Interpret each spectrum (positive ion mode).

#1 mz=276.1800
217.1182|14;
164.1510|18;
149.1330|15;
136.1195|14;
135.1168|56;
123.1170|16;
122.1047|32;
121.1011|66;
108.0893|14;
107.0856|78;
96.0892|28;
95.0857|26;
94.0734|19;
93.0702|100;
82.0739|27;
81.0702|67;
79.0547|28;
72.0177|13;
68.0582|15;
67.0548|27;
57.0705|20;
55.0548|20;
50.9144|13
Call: Ion formula probably C13H26NO5+. Confidence 0.53. tR 523 s.
Annotated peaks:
  149.1330 = C11H17+
  135.1168 = C10H15+
  123.1170 = C9H15+
  121.1011 = C9H13+
  107.0856 = C8H11+
  95.0857 = C7H11+
  93.0702 = C7H9+
  81.0702 = C6H9+
  79.0547 = C6H7+
  67.0548 = C5H7+
  57.0705 = C4H9+
  55.0548 = C4H7+

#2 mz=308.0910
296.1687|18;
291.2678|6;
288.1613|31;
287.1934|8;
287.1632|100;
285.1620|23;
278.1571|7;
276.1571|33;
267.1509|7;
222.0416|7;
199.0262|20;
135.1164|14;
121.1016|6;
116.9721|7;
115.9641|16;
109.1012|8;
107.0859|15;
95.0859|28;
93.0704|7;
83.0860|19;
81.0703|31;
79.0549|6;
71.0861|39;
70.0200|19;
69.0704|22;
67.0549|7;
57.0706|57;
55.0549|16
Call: Low-mass fragments fit 121.1016 C9H13+, 109.1012 C8H13+, 107.0859 C8H11+, 95.0859 C7H11+, 93.0704 C7H9+, 83.0860 C6H11+, 81.0703 C6H9+, 79.0549 C6H7+, 71.0861 C5H11+, 69.0704 C5H9+, 67.0549 C5H7+, 57.0706 C4H9+, 55.0549 C4H7+. tR 527 s.

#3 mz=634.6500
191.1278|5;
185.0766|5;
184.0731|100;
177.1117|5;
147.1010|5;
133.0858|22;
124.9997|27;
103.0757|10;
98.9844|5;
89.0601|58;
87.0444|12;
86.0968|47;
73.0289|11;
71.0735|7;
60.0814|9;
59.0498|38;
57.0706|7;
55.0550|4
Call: Low-mass fragments fit 89.0601 C4H9O2+, 87.0444 C4H7O2+, 86.0968 C5H12N+, 73.0289 C3H5O2+, 60.0814 C3H10N+, 59.0498 C3H7O+, 57.0706 C4H9+. Often a marker: 89.0601 (polyethylene glycol unit); isomers are possible. tR 528 s.

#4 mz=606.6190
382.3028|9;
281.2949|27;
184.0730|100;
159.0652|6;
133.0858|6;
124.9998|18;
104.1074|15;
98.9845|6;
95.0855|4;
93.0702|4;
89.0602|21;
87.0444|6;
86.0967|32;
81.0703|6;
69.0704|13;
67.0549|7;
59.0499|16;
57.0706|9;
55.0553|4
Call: Low-mass fragments fit 104.1074 C5H14NO+, 89.0602 C4H9O2+, 87.0444 C4H7O2+, 86.0967 C5H12N+, 81.0703 C6H9+, 69.0704 C5H9+, 67.0549 C5H7+, 59.0499 C3H7O+, 57.0706 C4H9+. Often a marker: 104.1074 (choline), 89.0602 (polyethylene glycol unit); isomers are possible. tR 533 s.

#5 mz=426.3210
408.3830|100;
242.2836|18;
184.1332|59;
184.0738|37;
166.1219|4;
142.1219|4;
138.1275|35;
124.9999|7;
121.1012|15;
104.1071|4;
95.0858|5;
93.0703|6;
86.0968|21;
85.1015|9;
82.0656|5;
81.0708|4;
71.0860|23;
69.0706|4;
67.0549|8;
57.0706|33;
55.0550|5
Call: Low-mass fragments fit 93.0703 C7H9+, 86.0968 C5H12N+, 85.1015 C6H13+, 71.0860 C5H11+, 67.0549 C5H7+, 57.0706 C4H9+. tR 536 s.

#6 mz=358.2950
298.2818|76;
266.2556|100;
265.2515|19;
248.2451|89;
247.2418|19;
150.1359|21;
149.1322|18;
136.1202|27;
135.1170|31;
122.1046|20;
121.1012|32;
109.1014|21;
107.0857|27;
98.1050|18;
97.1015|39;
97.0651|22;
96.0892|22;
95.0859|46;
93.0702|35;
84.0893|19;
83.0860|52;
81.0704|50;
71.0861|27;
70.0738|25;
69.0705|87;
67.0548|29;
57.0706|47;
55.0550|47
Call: Composition C20H40NO4+; not identified further. A better scan would help confirm this. Confidence 0.91. tR 543 s.
Annotated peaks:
  265.2515 = C18H33O+ loss of C2H7NO3
  247.2418 = C18H31+
  149.1322 = C11H17+
  135.1170 = C10H15+
  121.1012 = C9H13+
  109.1014 = C8H13+
  107.0857 = C8H11+
  97.1015 = C7H13+
  97.0651 = C6H9O+
  95.0859 = C7H11+
  93.0702 = C7H9+
  83.0860 = C6H11+
  81.0704 = C6H9+
  71.0861 = C5H11+
  69.0705 = C5H9+
  67.0548 = C5H7+
  57.0706 = C4H9+
  55.0550 = C4H7+

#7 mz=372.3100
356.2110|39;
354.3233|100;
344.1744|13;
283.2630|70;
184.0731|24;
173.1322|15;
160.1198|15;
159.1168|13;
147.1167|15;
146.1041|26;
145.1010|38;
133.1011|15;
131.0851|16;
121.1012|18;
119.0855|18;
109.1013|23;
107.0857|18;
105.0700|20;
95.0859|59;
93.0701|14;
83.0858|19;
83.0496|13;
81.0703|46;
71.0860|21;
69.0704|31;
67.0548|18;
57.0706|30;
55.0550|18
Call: Ion formula probably C21H42NO4+. A better scan would help confirm this. Confidence 0.76. tR 556 s.
Annotated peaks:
  283.2630 = C18H35O2+ loss of C3H7NO2
  173.1322 = C13H17+
  159.1168 = C12H15+
  147.1167 = C11H15+
  145.1010 = C11H13+
  133.1011 = C10H13+
  131.0851 = C10H11+
  121.1012 = C9H13+
  119.0855 = C9H11+
  109.1013 = C8H13+
  107.0857 = C8H11+
  105.0700 = C8H9+
  95.0859 = C7H11+
  93.0701 = C7H9+
  83.0858 = C6H11+
  83.0496 = C5H7O+
  81.0703 = C6H9+
  71.0860 = C5H11+
  69.0704 = C5H9+
  67.0548 = C5H7+
  57.0706 = C4H9+
  55.0550 = C4H7+

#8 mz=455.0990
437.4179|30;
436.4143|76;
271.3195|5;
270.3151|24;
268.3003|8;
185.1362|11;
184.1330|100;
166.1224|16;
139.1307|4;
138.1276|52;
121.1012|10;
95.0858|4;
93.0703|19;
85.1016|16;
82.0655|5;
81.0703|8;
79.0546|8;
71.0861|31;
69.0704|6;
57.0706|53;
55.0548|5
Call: Low-mass fragments fit 93.0703 C7H9+, 85.1016 C6H13+, 81.0703 C6H9+, 79.0546 C6H7+, 71.0861 C5H11+, 69.0704 C5H9+, 57.0706 C4H9+. tR 562 s.

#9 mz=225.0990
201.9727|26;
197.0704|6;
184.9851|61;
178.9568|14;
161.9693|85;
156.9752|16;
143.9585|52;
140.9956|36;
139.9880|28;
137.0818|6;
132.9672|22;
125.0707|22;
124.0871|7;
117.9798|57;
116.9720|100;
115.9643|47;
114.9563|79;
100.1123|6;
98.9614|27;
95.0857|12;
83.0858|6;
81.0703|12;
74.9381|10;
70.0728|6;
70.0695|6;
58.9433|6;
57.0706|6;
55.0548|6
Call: Reads as inorganic or metal-containing ion. A better scan would help confirm this. Confidence 0.78. tR 566 s.

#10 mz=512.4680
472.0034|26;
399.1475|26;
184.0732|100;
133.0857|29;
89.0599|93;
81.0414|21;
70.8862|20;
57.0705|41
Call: Low-mass fragments fit 89.0599 C4H9O2+, 57.0705 C4H9+. Often a marker: 89.0599 (polyethylene glycol unit); isomers are possible. tR 572 s.

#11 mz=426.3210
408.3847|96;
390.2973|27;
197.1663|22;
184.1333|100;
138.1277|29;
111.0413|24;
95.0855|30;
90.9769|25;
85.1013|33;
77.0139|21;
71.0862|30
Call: Ion formula probably C24H44NO5+. Confidence 0.70. tR 579 s.
Annotated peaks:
  184.1333 = C10H18NO2+
  138.1277 = C9H16N+
  95.0855 = C7H11+
  85.1013 = C6H13+
  71.0862 = C5H11+
Candidates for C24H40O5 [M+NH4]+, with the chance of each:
  heptadecyl 3,4,5-trihydroxybenzoate, CCCCCCCCCCCCCCCCCOC(=O)c1cc(O)c(O)c(O)c1 (0.12)
  not listed (0.88)

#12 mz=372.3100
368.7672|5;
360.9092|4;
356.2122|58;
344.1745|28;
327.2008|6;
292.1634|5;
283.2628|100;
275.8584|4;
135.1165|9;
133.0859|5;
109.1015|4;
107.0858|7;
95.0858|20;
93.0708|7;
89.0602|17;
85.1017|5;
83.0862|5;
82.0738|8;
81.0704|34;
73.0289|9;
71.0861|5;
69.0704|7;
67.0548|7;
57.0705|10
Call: Ion formula probably C21H42NO4+. Confidence 0.63. tR 587 s.
Annotated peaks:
  283.2628 = C18H35O2+ loss of C3H7NO2
  135.1165 = C10H15+
  109.1015 = C8H13+
  107.0858 = C8H11+
  95.0858 = C7H11+
  93.0708 = C7H9+
  85.1017 = C6H13+
  83.0862 = C6H11+
  81.0704 = C6H9+
  73.0289 = C3H5O2+
  71.0861 = C5H11+
  69.0704 = C5H9+
  67.0548 = C5H7+
  57.0705 = C4H9+

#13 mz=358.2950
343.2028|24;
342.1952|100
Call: Ion formula probably C20H40NO4+. Another ion of the same compound would help confirm this. tR 591 s.

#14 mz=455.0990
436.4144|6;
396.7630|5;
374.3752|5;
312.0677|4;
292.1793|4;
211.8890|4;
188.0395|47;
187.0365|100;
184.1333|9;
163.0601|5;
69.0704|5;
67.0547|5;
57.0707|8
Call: Low-mass fragments fit 67.0547 C5H7+, 57.0707 C4H9+. tR 609 s.

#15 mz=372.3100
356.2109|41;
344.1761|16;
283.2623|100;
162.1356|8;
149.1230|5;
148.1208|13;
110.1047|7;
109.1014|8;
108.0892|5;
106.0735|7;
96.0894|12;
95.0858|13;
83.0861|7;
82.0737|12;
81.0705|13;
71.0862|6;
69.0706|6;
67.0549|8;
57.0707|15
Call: Ion formula probably C21H42NO4+. Confidence 0.63. tR 630 s.
Annotated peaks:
  283.2623 = C18H35O2+ loss of C3H7NO2
  109.1014 = C8H13+
  95.0858 = C7H11+
  83.0861 = C6H11+
  81.0705 = C6H9+
  71.0862 = C5H11+
  69.0706 = C5H9+
  67.0549 = C5H7+
  57.0707 = C4H9+

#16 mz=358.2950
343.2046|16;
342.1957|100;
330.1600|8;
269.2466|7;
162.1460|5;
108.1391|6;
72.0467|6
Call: Ion formula probably C20H40NO4+. Another ion of the same compound would help confirm this. tR 631 s.

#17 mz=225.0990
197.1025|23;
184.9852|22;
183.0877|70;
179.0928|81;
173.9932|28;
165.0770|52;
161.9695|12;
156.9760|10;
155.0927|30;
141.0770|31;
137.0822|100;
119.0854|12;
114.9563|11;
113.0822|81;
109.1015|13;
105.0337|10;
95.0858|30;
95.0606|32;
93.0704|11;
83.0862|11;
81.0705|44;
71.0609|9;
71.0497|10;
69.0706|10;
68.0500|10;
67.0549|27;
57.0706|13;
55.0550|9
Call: Ion C9H13N4O3+, likely [M+H]+ of C9H12N4O3; structure open. A better scan would help confirm this. Confidence 0.79. tR 633 s.
Annotated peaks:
  197.1025 = C8H13N4O2+ loss of CO
  183.0877 = C7H11N4O2+ loss of C2H2O
  179.0928 = C8H11N4O+ loss of CH2O2
  165.0770 = C7H9N4O+ loss of C2H4O2
  155.0927 = C6H11N4O+ loss of C3H2O2
  141.0770 = C5H9N4O+ loss of C4H4O2
  137.0822 = C6H9N4+ loss of C3H4O3
  113.0822 = C4H9N4+
  105.0337 = C7H5O+
  95.0858 = C7H11+
  95.0606 = C5H7N2+
  93.0704 = C7H9+
  83.0862 = C6H11+
  81.0705 = C6H9+
  71.0609 = C3H7N2+
  71.0497 = C4H7O+
  69.0706 = C5H9+
  68.0500 = C4H6N+
  67.0549 = C5H7+
  57.0706 = C4H9+
  55.0550 = C4H7+

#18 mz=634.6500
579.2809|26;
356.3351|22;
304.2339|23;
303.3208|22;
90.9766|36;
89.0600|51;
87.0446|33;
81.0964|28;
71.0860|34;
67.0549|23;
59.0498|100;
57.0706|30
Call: Ion formula probably C42H84NO2+. A better scan would help confirm this. Confidence 0.72. tR 637 s.
Annotated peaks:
  87.0446 = C4H7O2+
  71.0860 = C5H11+
  67.0549 = C5H7+
  59.0498 = C3H7O+
  57.0706 = C4H9+

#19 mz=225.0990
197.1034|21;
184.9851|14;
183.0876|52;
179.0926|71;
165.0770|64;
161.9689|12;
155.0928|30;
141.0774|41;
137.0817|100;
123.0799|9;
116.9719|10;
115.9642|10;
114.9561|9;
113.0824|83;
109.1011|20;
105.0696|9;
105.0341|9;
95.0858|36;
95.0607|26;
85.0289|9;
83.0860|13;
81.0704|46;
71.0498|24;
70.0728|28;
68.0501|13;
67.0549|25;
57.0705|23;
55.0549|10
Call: Ion C9H13N4O3+, likely [M+H]+ of C9H12N4O3; structure open. A better scan would help confirm this. Confidence 0.79. tR 661 s.
Annotated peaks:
  197.1034 = C8H13N4O2+ loss of CO
  183.0876 = C7H11N4O2+ loss of C2H2O
  179.0926 = C8H11N4O+ loss of CH2O2
  165.0770 = C7H9N4O+ loss of C2H4O2
  155.0928 = C6H11N4O+ loss of C3H2O2
  141.0774 = C5H9N4O+ loss of C4H4O2
  137.0817 = C6H9N4+ loss of C3H4O3
  113.0824 = C4H9N4+
  105.0341 = C7H5O+
  95.0858 = C7H11+
  95.0607 = C5H7N2+
  85.0289 = C4H5O2+
  83.0860 = C6H11+
  81.0704 = C6H9+
  71.0498 = C4H7O+
  68.0501 = C4H6N+
  67.0549 = C5H7+
  57.0705 = C4H9+
  55.0549 = C4H7+

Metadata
Organism or sample type: Papio
MS platform: Q Exactive
Preparation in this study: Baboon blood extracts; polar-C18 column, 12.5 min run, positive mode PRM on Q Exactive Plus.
Material: blood
Method: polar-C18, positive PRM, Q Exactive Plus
Project: Massive UTEP BB Pos PRM 04192019
Repository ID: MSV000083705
